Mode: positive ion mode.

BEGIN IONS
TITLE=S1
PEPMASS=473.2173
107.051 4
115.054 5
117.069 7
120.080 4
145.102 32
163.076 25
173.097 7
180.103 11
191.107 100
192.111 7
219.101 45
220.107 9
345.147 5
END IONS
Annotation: Fragments with one fitting formula: 117.069 C9H9+, 115.054 C9H7+. Observed at 2.9 min.

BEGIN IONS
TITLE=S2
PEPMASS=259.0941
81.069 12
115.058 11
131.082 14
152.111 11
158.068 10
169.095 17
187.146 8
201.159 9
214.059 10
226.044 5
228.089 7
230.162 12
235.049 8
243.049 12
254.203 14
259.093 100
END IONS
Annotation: Best ion formula, uncertain: C13H16NaO4+. Another ion of the same compound would help confirm this. Observed at 2.9 min.

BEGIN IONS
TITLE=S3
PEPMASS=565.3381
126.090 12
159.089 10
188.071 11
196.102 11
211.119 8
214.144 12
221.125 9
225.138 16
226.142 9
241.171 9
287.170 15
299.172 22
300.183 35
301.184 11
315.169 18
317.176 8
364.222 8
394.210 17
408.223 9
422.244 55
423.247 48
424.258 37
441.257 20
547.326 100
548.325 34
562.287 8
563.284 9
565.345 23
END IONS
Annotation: Neutral losses: H2O to 547.326. Observed at 3.0 min.

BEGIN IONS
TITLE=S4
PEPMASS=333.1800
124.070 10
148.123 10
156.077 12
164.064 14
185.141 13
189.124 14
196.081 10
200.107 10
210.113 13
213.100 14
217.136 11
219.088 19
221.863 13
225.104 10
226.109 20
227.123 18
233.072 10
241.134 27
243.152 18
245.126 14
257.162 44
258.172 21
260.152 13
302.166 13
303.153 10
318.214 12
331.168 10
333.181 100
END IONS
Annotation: Best ion formula, uncertain: C18H25N2O4+. This scan alone may not settle the call. Observed at 3.0 min.

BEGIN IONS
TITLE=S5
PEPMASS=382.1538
84.081 14 C5H10N+
101.022 11 C4H5O3+
115.055 13 C9H7+
115.076 11
117.065 9 C4H9N2O2+
122.059 10 C7H8NO+
125.088 11
134.046 36 C5H4N5+
136.100 11
152.056 11 C5H6N5O+
153.059 10 C8H11NS+•
157.098 10
165.017 13 C8H5O4+
175.108 11
182.048 100
183.125 10
187.086 10 C11H11N2O+
194.051 15
209.112 10
250.112 89 C11H16N5S+
251.114 24
290.173 13 C15H22N4O2+•
302.121 11
302.151 16
303.202 11
320.080 10 C13H14N5O3S+
379.677 16
382.151 51 precursor
END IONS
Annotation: Ion C16H24N5O4S+, likely [M+H]+ of C16H23N5O4S; structure open. Likely class: Purine nucleosides. (p = 0.74). Observed at 3.1 min.
Structure candidates for C16H23N5O4S [M+H]+, most likely first: CSc1nc(NCC=C(C)C)c2ncn(C3OC(CO)C(O)C3O)c2n1 43% | C=C(C)CCNc1nc(SC)nc2c1ncn2C1OC(CO)C(O)C1O 6% | CSc1nc(NC=CC(C)C)c2ncn(C3OC(CO)C(O)C3O)c2n1 4% | not listed 47%

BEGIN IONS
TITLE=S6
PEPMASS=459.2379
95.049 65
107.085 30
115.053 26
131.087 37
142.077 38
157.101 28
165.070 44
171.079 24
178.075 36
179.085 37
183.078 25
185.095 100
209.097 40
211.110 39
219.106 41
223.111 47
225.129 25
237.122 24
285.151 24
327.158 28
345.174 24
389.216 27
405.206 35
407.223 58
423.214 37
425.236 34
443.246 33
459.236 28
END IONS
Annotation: Best ion formula, uncertain: C26H35O7+. This scan alone may not settle the call. Observed at 3.1 min.

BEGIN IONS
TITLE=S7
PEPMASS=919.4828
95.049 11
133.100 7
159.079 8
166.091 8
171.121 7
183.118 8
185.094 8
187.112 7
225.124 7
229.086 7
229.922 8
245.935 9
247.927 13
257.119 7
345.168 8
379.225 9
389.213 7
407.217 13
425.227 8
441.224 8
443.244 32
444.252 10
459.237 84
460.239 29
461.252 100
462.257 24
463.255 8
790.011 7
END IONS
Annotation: Fragments with one fitting formula: 133.100 C10H13+, 95.049 C6H7O+. Observed at 3.2 min.

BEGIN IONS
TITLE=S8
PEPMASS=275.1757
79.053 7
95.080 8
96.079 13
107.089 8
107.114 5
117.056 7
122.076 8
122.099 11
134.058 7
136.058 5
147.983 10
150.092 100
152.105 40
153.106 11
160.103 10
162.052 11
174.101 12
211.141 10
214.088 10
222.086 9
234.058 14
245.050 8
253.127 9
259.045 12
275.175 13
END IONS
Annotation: Fragments with one fitting formula: 79.053 C6H7+. Observed at 3.2 min.

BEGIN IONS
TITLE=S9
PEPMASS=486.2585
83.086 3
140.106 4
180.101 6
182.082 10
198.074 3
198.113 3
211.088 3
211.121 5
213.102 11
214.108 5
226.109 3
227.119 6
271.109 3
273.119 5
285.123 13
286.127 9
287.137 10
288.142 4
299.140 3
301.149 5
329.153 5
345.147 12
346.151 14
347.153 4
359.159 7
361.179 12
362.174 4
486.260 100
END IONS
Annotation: Fragments with one fitting formula: 140.106 C8H14NO+. Observed at 3.2 min.

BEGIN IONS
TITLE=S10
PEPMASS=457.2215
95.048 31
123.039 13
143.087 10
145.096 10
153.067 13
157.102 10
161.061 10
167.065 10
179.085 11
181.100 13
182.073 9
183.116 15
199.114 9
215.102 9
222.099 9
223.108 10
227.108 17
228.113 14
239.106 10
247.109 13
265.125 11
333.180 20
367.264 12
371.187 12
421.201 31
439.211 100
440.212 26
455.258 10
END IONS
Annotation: Ion C26H33O7+, likely [M+H]+ of C26H32O7; structure open. Observed at 3.2 min.

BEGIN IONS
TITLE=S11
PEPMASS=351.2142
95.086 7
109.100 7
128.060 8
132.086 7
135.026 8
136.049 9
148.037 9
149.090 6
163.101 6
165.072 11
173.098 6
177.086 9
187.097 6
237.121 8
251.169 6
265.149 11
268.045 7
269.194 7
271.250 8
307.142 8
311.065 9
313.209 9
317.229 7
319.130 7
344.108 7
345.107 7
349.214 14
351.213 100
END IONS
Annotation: Best ion formula, uncertain: C18H32NaO5+. Another ion of the same compound would help confirm this. Observed at 3.7 min.

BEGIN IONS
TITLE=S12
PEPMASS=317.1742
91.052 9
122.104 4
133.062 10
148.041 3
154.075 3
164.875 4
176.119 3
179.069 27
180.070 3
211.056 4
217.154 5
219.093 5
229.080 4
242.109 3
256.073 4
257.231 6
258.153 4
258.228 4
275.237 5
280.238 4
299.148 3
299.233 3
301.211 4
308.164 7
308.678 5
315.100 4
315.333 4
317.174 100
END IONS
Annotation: Best ion formula, uncertain: C19H25O4+. Observed at 3.7 min.

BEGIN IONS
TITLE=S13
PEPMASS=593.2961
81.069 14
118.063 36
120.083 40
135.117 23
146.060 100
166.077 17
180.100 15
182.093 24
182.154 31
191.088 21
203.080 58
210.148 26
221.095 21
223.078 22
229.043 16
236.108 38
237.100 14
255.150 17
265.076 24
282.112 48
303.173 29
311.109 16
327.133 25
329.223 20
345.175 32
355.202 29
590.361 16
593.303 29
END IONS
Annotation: Fragments with one fitting formula: 81.069 C6H9+. Observed at 3.8 min.

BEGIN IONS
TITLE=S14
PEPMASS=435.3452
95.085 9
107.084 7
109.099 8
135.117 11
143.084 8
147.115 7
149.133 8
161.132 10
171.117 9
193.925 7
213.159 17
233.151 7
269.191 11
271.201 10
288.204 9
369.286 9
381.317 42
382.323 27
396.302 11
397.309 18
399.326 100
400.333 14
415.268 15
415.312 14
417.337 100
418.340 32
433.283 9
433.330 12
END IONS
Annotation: The ion is C27H47O4+. Observed at 3.9 min.

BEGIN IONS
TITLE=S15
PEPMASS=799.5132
123.054 9
177.163 8 C13H21+
200.166 9
209.057 9 C12H10NaO2+
226.124 9
257.079 9 C15H13O4+
261.184 9 C17H25O2+
307.238 15
316.181 10 C23H24O+•
345.247 9
360.208 9
365.254 11
371.227 9
391.212 10
409.243 21
411.251 100 C26H35O4+
411.298 11
412.251 22
437.193 45
438.197 11
439.175 12 C25H27O7+
558.247 12
571.316 9
600.320 12
640.444 9
730.113 10
796.928 9
799.523 9
END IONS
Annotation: Best ion formula, uncertain: C48H72NaO8+. This scan alone may not settle the call. (p = 0.76). Observed at 4.0 min.

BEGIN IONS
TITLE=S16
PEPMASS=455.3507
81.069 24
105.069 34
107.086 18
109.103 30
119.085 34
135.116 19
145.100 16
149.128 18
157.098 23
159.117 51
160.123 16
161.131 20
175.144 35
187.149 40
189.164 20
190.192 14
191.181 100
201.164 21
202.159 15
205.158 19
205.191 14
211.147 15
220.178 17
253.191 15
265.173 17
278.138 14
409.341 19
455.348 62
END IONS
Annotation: The ion is C30H47O3+. Observed at 4.1 min.

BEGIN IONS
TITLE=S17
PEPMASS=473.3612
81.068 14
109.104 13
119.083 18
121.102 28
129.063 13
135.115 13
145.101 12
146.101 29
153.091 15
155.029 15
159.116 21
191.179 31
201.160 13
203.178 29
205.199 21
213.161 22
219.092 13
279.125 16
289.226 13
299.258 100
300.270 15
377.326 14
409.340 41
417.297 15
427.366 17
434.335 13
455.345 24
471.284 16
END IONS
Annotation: The ion is C30H49O4+. Some main peaks are unassigned, so the spectrum may be mixed. Observed at 4.3 min.

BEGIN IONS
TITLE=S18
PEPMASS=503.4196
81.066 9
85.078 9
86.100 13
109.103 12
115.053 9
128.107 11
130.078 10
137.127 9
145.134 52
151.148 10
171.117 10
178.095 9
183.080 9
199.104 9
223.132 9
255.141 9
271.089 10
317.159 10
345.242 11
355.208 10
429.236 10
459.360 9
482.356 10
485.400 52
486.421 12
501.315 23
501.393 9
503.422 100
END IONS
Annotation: Fragments with one fitting formula: 171.117 C13H15+, 128.107 C7H14NO+. Observed at 4.5 min.

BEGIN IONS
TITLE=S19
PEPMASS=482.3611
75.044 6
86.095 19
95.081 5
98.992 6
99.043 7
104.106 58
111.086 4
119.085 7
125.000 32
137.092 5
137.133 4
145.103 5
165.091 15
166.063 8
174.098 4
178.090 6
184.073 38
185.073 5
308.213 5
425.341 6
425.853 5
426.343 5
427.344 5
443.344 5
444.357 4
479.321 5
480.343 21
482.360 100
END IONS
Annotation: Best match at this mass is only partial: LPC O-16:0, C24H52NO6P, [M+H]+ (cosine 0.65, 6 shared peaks). Fragments with one fitting formula: 165.091 C10H13O2+, 119.085 C9H11+, 104.106 C5H14NO+. Observed at 5.0 min.

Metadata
Sample origin: Homo sapiens
Instrument: maXis
This injection: method: reverse phase C18, ESI positive, maXis II; material: feces; clinical group: liver cirrhosis; extract: methanol-water (1:1)
Data set: twin study
Tags: fecal, NAFLD, twins
